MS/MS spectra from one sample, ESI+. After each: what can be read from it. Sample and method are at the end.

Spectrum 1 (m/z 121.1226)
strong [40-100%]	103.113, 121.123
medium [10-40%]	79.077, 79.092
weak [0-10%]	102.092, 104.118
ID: Losses from the precursor: H2O to 103.113. Fragments with one fitting formula: 103.113 C6H15O+. It comes off at 425 s.

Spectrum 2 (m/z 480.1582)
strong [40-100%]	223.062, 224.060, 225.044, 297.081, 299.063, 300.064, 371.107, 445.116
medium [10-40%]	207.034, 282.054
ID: Tentative composition C23H25F3N3O3S+. Another ion of the same compound would help confirm this. Estimated probability 0.68. It comes off at 425 s.
Peak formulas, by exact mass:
445.116 C23H20F3N2O2S+
224.060 C13H7FN3+
223.062 C9H13F2O2S+

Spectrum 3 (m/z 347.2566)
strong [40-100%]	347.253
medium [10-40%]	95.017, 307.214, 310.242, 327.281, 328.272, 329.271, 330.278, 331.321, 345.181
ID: Unassigned. It comes off at 426 s.

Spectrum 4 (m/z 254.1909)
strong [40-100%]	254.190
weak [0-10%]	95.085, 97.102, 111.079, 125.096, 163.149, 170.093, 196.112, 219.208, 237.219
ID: Fragments with one fitting formula: 163.149 C12H19+, 97.102 C7H13+. It comes off at 432 s.

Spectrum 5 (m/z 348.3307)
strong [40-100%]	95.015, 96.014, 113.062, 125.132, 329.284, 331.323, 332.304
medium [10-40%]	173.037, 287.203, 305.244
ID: Fragments with one fitting formula: 125.132 C9H17+. It comes off at 433 s.

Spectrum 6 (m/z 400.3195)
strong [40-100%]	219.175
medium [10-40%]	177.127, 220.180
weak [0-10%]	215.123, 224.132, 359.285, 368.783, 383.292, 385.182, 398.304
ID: Tentative composition C26H42NO2+. Estimated probability 0.52. It comes off at 435 s.
Structure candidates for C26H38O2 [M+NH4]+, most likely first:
AO44B25, CCCC(c1cc(C(C)(C)C)c(O)cc1C)c1cc(C(C)(C)C)c(O)cc1C: 0.21
other: 0.79
Peak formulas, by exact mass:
383.292 C26H39O2+
219.175 C15H23O+
177.127 C12H17O+

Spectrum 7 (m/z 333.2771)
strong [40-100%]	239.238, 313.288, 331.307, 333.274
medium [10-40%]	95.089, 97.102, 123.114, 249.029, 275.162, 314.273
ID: Tentative composition C20H38NaO2+. Another ion of the same compound would help confirm this. Much of the strong signal is not assigned to this ion. It comes off at 435 s.

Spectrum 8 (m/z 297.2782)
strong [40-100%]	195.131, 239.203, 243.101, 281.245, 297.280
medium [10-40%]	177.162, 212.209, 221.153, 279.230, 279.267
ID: Tentative composition C19H37O2+. It comes off at 440 s.

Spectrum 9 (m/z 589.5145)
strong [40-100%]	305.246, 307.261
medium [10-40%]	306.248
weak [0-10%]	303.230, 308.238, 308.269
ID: Tentative composition C36H70NaO4+. Estimated probability 0.54. It comes off at 441 s.

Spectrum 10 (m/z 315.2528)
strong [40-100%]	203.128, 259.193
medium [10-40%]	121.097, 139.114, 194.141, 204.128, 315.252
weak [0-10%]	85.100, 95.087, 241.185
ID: Tentatively Dibutyl sebacate, CCCCOC(=O)CCCCCCCCC(=O)OCCCC (C18H34O4, [M+H]+). Class: Fatty Acyls. Estimated probability 0.62. It comes off at 444 s.
Structure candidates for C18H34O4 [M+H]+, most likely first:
Dibutyl sebacate, CCCCOC(=O)CCCCCCCCC(=O)OCCCC: 0.62
1-O-butyl 10-O-(2-methylpropyl) decanedioate, CCCCOC(=O)CCCCCCCCC(=O)OCC(C)C: 0.03
other: 0.35
Peak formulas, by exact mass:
315.252 C18H35O4+ (precursor)
259.193 C14H27O4+
203.128 C10H19O4+
139.114 C9H15O+
95.087 C7H11+
85.100 C6H13+

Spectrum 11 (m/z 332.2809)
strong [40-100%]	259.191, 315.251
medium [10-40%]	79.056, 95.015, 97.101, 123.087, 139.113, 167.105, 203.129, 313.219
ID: Tentative composition C18H38NO4+. Another ion of the same compound would help confirm this. Estimated probability 0.81. It comes off at 444 s.
Peak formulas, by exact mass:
315.251 C18H35O4+
259.191 C14H27O4+
203.129 C10H19O4+
167.105 C10H15O2+
139.113 C9H15O+
97.101 C7H13+
79.056 C6H7+

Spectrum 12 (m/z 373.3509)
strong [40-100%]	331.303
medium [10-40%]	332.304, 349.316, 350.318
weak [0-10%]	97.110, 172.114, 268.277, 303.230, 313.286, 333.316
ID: Ranked ion formulas (unconfirmed): C26H45O+ 0.27. Losses from the precursor: C3H6 to 331.303. It comes off at 444 s.

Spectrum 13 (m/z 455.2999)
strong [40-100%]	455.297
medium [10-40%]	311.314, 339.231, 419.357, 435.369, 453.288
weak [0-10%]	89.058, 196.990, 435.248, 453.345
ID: Fragments with one fitting formula: 89.058 C4H9O2+. Commonly read as 89.058 (polyethylene glycol unit), though other structures fit. It comes off at 448 s.

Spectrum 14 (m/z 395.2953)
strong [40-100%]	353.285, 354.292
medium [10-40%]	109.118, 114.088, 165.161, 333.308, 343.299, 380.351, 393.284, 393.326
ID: Ranked ion formulas (unconfirmed): C27H39O2+ 0.27. Losses from the precursor: C2H2O to 353.285. It comes off at 455 s.

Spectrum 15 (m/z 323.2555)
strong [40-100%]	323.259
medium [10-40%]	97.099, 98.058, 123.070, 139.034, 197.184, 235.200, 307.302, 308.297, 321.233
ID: Tentative composition C18H36NaO3+. Another ion of the same compound would help confirm this. It comes off at 457 s.

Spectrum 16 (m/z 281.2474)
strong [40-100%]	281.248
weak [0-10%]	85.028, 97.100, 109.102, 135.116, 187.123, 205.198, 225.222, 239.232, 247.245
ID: Tentative composition C18H33O2+. It comes off at 460 s.

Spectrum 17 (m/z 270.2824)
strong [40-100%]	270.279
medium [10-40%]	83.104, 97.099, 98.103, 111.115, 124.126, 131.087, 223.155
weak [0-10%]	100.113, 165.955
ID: Ranked ion formulas (unconfirmed): C17H36NO+ 0.18. Fragments with one fitting formula: 100.113 C6H14N+. It comes off at 462 s.

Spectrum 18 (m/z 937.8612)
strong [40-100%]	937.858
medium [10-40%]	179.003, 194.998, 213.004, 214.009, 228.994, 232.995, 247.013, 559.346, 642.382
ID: Tentative composition C56H113N4O6+. Another ion of the same compound would help confirm this. It comes off at 464 s.

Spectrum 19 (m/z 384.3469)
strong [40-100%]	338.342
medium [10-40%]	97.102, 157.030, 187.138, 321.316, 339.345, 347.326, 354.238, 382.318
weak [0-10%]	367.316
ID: C23H46NO3+; most likely C23H45NO3 as [M+H]+. No structure assigned. Estimated probability 0.71. It comes off at 465 s.
Peak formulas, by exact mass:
338.342 C22H44NO+
321.316 C22H41O+
97.102 C7H13+

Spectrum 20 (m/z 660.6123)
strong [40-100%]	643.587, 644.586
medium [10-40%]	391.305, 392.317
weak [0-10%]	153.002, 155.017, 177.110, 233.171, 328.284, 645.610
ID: Ranked ion formulas (unconfirmed): C39H82NO6+ 0.65. The first would be C39H78O6 as [M+NH4]+. Under C39H82NO6+: peaks explained: 644.586 C38H78NO6+, 643.587 C39H79O6+, 391.305 C21H43O6+, 328.284 C19H38NO3+. Losses from the precursor: NH3 to 643.587. It comes off at 465 s.

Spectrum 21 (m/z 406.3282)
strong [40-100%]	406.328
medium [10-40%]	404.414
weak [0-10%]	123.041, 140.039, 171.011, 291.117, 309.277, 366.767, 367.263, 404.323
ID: Tentative composition C23H45NNaO3+. Another ion of the same compound would help confirm this. It comes off at 466 s.

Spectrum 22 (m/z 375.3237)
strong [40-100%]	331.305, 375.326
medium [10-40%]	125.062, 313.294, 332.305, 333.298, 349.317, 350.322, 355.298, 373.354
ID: Fragments with one fitting formula: 125.062 C7H9O2+. It comes off at 467 s.

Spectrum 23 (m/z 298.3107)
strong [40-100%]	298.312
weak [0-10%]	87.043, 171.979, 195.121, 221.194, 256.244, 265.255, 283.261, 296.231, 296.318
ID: Tentative composition C19H40NO+. It comes off at 468 s.

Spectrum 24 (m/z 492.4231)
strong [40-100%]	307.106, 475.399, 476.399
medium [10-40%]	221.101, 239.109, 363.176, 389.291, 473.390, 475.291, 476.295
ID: Losses from the precursor: NH3 to 475.399. It comes off at 470 s.

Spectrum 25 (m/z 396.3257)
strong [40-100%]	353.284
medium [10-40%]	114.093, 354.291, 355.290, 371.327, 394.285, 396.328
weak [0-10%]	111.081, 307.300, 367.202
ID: Ranked ion formulas (unconfirmed): C27H42NO+ 0.64. The first would be C27H41NO as [M+H]+. Under C27H42NO+: fragment formulas: 353.284 C25H37O+, 307.300 C21H39O+, 114.093 C6H12NO+, 111.081 C7H11O+. It comes off at 474 s.

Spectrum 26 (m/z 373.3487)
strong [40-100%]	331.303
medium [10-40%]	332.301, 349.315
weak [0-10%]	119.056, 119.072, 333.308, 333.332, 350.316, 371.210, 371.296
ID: Ranked ion formulas (unconfirmed): C26H45O+ 0.08. Losses from the precursor: C3H6 to 331.303. It comes off at 476 s.

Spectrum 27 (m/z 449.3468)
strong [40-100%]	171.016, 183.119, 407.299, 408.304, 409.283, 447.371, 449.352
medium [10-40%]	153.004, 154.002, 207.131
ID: Losses from the precursor: C3H6 to 407.299. It comes off at 478 s.

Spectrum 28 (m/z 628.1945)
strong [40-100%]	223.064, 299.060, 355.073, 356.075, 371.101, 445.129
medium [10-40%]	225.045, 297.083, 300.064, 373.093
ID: Tentative composition C27H34NO16+. This scan alone may not settle the call. Estimated probability 0.76. It comes off at 481 s.
Peak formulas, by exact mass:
373.093 C19H17O8+
356.075 C18H14NO7+
355.073 C8H19O15+
300.064 C19H10NO3+
299.060 C9H15O11+
297.083 C10H17O10+

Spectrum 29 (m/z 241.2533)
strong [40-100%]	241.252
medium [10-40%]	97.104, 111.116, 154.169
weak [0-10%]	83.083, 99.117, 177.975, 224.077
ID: Composition C16H33O+; not identified further. This scan alone may not settle the call. It comes off at 482 s.

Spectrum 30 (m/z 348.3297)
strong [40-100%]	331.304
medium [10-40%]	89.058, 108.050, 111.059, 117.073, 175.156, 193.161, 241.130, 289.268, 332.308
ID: Losses from the precursor: NH3 to 331.304. Fragments with one fitting formula: 89.058 C4H9O2+. It comes off at 485 s.

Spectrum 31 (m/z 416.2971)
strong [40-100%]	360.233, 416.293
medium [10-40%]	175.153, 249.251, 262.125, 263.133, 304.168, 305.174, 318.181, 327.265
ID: Losses from the precursor: C4H8 to 360.233. It comes off at 496 s.

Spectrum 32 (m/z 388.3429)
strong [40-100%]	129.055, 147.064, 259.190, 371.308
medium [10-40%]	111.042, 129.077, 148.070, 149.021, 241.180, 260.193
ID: Tentatively Di(2-ethylhexyl) adipate, CCCCC(CC)COC(=O)CCCCC(=O)OCC(CC)CCCC (C22H42O4, [M+NH4]+). Estimated probability 0.70. It comes off at 500 s.
Structure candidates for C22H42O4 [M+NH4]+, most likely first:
Di(2-ethylhexyl) adipate, CCCCC(CC)COC(=O)CCCCC(=O)OCC(CC)CCCC: 0.70
Dioctyl adipate, CCCCCCCCOC(=O)CCCCC(=O)OCCCCCCCC: 0.13
bis(6-methylheptyl) hexanedioate, CC(C)CCCCCOC(=O)CCCCC(=O)OCCCCCC(C)C: 0.03
bis(2,2,4-trimethylpentyl) hexanedioate, CC(C)CC(C)(C)COC(=O)CCCCC(=O)OCC(C)(C)CC(C)C: 0.03
other: 0.11
Peak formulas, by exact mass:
259.190 C14H27O4+
147.064 C6H11O4+
129.055 C6H9O3+

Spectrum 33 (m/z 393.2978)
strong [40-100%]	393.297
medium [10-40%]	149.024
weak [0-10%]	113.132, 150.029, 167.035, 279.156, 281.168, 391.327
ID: C22H42NaO4+; most likely C22H42O4 as [M+Na]+. No structure assigned. It comes off at 501 s.

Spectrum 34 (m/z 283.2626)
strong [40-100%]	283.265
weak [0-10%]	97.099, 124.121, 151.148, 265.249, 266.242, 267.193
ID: Tentative composition C18H35O2+. It comes off at 506 s.

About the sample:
Instrument: maXis
Run details: method: C18 reverse phase, ESI positive, maXis; run type: blank
Study: Shiseido skin samples
Tags: skin, beauty products
MassIVE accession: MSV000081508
